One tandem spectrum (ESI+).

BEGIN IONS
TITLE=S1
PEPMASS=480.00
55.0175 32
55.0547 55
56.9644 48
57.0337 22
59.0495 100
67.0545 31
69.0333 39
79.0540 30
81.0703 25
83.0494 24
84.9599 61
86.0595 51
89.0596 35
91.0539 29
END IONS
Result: By mass alone: 91.0539 C7H7+, 89.0596 C4H9O2+, 83.0494 C5H7O+, 81.0703 C6H9+, 79.0540 C6H7+, 69.0333 C4H5O+, 67.0545 C5H7+, 59.0495 C3H7O+, 57.0337 C3H5O+, 55.0547 C4H7+, 55.0175 C3H3O+. No confident formula. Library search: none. RT = 5.3 min

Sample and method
Organism listed for the study: Water
Sample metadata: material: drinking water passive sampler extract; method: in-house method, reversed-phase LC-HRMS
Tags: Network
